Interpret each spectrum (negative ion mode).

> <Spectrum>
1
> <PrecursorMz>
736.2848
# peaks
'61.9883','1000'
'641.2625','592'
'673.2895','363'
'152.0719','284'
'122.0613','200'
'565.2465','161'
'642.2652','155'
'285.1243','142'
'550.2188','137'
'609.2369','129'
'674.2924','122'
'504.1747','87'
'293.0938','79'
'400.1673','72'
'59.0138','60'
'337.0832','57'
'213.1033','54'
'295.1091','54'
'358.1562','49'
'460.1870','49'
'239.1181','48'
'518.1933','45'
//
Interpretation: Small ions: 152.0719 C8H10NO2-, 122.0613 C7H8NO-, 59.0138 C2H3O2-. Energy setting: 27.5.

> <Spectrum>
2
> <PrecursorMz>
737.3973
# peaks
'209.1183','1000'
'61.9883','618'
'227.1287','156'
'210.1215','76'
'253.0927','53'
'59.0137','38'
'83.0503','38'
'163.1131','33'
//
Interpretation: Formula candidates: C36H57N4O12- (score 0.13, explains 100%). Energy setting: 27.5.

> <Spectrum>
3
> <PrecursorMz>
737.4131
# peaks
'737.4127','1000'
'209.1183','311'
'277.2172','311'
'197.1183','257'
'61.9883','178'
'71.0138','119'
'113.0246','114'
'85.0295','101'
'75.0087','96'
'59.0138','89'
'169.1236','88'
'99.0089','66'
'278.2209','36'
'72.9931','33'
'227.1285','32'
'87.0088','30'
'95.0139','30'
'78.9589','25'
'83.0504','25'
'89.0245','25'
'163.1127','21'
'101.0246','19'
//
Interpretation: Formula candidates: C38H62N2O10P- (score 0.36, explains 100%). Small ions: 113.0246 C5H5O3-, 85.0295 C4H5O2-, 71.0138 C3H3O2-. Energy setting: 27.5.

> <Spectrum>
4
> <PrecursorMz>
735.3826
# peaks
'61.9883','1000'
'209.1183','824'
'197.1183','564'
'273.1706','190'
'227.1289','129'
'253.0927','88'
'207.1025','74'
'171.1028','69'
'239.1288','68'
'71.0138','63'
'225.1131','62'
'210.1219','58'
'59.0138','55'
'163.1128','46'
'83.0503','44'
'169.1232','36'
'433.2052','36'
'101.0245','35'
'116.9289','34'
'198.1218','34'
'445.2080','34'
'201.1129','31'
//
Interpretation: Small ions: 171.1028 C9H15O3-, 71.0138 C3H3O2-, 59.0138 C2H3O2-. Energy setting: 27.5.

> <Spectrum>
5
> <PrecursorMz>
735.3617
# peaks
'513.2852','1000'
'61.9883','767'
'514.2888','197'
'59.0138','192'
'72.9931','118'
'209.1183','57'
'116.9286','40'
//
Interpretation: Small ions: 72.9931 C2HO3-, 59.0138 C2H3O2-. Energy setting: 27.5.

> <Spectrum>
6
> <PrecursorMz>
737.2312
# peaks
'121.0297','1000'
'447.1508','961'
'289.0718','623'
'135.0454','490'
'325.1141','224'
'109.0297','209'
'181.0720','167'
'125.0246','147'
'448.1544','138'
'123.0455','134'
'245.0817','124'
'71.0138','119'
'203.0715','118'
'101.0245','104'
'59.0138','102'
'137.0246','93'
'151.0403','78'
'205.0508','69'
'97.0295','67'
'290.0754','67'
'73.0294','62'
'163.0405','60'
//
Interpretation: Formula candidates: C34H41O18- (score 0.41, explains 97%). Small ions: 125.0246 C6H5O3-, 123.0455 C7H7O2-, 109.0297 C6H5O2-. Energy setting: 27.5.

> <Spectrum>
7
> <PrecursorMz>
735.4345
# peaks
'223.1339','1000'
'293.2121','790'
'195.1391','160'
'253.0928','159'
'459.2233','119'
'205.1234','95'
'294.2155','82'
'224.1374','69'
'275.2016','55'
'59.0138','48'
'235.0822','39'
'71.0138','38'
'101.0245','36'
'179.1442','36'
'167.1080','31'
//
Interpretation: Best ion formula, uncertain: C40H63O12-. Confidence 0.51. Energy setting: 27.5.

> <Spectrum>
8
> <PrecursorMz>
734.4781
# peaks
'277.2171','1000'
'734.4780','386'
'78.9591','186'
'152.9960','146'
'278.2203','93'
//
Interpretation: Likely formula C41H70NO8P ([M-H]-, ion C41H69NO8P-). Likely class: Glycerophospholipids. Confidence 0.97. Energy setting: 27.5.
Structure candidates for C41H70NO8P [M-H]-, most likely first: CCC=CCC=CCC=CCCCCCCCC(=O)OCC(O)COP(=O)(O)OCCNC(=O)CCCCC=CCC=CCC=CCCCCC: 0.12; not listed: 0.88
